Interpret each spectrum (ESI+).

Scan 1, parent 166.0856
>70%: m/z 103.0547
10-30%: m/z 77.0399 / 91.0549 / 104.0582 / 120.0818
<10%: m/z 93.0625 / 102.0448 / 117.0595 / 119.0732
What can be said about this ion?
Best ion formula, uncertain: C9H12NO2+. A better scan would help confirm this. (p = 0.82). tR 1.0 min.
Peaks:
  91.0549 C7H7+
  103.0547 C8H7+

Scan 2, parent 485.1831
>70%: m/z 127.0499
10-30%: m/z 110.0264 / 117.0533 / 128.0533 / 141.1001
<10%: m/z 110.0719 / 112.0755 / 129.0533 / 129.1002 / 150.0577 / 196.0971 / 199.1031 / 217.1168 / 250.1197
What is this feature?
Best ion formula, uncertain: C20H29N4O10+. This ion alone may not settle the call. (p = 0.59). tR 1.1 min.
Peaks:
  110.0719 C5H8N3+
  112.0755 C6H10NO+
  127.0499 C5H7N2O2+
  196.0971 C10H14NO3+
  199.1031 C4H15N4O5+

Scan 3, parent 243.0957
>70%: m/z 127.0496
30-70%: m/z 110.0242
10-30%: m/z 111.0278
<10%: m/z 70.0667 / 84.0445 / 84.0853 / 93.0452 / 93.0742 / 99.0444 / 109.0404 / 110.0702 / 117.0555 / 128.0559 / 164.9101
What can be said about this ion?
[M+H]+ of C10H14N2O5, probably Thymidine, Cc1cn(C2CC(O)C(CO)O2)c(=O)[nH]c1=O. Likely class: Pyrimidine nucleosides. (p = 0.74). tR 1.2 min.
Peaks:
  84.0445 C4H6NO+
  99.0444 C5H7O2+
  109.0404 C5H5N2O+
  110.0242 C5H4NO2+
  127.0496 C5H7N2O2+ (*n1cc(C)c(=O)[nH]c1=O)
Ranked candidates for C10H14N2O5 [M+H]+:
  0.74 Thymidine, Cc1cn(C2CC(O)C(CO)O2)c(=O)[nH]c1=O
  0.04 CC=C1C(=O)NC(=O)N1C1CC(O)C(CO)O1
  0.22 other

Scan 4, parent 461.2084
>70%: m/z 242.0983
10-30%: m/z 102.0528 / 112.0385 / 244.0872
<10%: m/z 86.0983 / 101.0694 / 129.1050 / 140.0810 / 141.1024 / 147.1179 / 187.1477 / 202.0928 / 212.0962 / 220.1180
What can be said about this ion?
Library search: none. Formula: undetermined. By mass alone: 141.1024 C7H13N2O+, 140.0810 C6H10N3O+, 112.0385 C5H6NO2+. tR 1.4 min.

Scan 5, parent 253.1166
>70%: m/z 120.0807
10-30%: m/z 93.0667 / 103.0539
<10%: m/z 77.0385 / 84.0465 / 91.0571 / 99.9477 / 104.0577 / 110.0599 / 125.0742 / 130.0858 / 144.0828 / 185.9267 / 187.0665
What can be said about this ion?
Likely H-Phe-Ser-OH, NC(Cc1ccccc1)C(=O)NC(CO)C(=O)O or a close isomer (C12H16N2O4, [M+H]+). (p = 0.70). tR 1.8 min.
Peaks:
  77.0385 C6H5+
  93.0667 C2H9N2O2+
  103.0539 C8H7+
  110.0599 C6H8NO+
  120.0807 C8H10N+
  130.0858 C6H12NO2+
Ranked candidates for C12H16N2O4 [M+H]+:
  0.70 H-Phe-Ser-OH, NC(Cc1ccccc1)C(=O)NC(CO)C(=O)O
  0.30 other

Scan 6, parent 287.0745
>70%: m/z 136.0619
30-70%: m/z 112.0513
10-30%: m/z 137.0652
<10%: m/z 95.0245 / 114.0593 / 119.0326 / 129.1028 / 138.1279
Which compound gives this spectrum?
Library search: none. Formula: undetermined. By mass alone: 95.0245 C4H3N2O+. tR 1.9 min.

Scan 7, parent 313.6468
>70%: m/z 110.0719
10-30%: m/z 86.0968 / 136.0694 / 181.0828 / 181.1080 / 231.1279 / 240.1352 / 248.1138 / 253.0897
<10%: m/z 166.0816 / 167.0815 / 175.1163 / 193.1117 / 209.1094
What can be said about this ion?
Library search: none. Formula: undetermined. By mass alone: 86.0968 C5H12N+. tR 2.0 min.

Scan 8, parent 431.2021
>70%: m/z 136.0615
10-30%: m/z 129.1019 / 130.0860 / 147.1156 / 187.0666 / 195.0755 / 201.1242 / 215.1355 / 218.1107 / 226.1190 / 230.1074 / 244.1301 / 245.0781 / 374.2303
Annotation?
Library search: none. Formula: undetermined. By mass alone: 136.0615 C5H6N5+, 130.0860 C6H12NO2+, 129.1019 C6H13N2O+. Commonly read as 136.0615 (protonated adenine), though other structures fit. tR 2.1 min.

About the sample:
Organism: Mus musculus
MS platform: maXis 4G
Extract: methanol-water (7:3)
Material: jejunum
Treatment: vehicle
Study: Bile acids gavage experiment
